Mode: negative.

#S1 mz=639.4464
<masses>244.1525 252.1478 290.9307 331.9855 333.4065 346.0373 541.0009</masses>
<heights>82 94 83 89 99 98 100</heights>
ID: Ion formula C36H63O9-; adduct and structure open. A better scan would help confirm this. Much of the strong signal is not assigned to this ion. Retention time: 168 s. Energy setting: 35.

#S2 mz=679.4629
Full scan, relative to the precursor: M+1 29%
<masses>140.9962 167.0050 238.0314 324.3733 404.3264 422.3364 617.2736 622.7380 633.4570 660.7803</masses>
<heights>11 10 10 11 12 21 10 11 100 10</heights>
<assignment>"" "" "C5H8N3O8-" "" "C24H42N3O2-" "C24H44N3O3-" "" "" "C35H61N4O6- loss of CH2O2" ""</assignment>
ID: Ion formula probably C36H63N4O8-. Retention time: 166 s. Energy setting: 35.

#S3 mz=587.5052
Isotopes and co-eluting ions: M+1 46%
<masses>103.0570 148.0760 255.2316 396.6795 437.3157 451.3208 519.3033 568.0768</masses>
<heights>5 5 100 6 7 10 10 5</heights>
<assignment>"" "" "C16H31O2-" "" "" "" "" ""</assignment>
ID: Ion formula probably C38H67O4-. A better scan would help confirm this. Retention time: 168 s. Energy setting: 35.

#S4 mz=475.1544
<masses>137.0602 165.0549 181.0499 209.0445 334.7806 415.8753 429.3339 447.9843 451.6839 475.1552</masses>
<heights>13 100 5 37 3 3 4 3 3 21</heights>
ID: Candidate ion formulas, none certain: C31H23O5-, score 0.24. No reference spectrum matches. The spectrum may be mixed. Retention time: 167 s. Energy setting: 35.

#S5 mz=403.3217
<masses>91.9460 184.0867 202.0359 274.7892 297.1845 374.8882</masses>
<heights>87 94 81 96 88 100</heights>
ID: Ion formula probably C26H43O3-. This ion alone may not settle the call. Much of the strong signal is not assigned to this ion. The spectrum may be mixed. Retention time: 169 s. Energy setting: 35.

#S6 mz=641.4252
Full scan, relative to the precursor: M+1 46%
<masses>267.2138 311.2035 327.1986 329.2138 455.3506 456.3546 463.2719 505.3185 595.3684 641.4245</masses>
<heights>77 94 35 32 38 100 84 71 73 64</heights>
<assignment>"C17H31S-" "" "C18H31O3S-" "" "C27H51O3S-" "" "" "" "" "C36H65O5S2- precursor"</assignment>
ID: Ion formula probably C36H65O5S2-. Retention time: 169 s. Energy setting: 35.

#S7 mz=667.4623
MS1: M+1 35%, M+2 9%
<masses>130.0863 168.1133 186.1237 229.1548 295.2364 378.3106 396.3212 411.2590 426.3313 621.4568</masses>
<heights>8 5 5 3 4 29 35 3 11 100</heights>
<assignment>"C6H12NO2-" "C8H14N3O-" "C8H16N3O2-" "" "" "C22H40N3O2-" "C22H42N3O3-" "" "C23H44N3O4-" "C34H61N4O6- loss of CH2O2"</assignment>
ID: Ion formula probably C35H63N4O8-. Retention time: 169 s. Energy setting: 35.

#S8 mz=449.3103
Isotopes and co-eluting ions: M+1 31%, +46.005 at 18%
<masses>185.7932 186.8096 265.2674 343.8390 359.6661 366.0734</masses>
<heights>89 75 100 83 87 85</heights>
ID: Ion formula probably C27H45O3S-. This ion alone may not settle the call. Much of the strong signal is not assigned to this ion. Retention time: 169 s. Energy setting: 35.

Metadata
Species: Homo sapiens
Acquired on: Obitrap ID-X Tribrid
Method: HILIC, negative ESI, metabolomics
Clinical group: deceased body donor
Material: tibial bone
Decomposition stage: Skeletonised
Time: 219 days post-mortem
Study: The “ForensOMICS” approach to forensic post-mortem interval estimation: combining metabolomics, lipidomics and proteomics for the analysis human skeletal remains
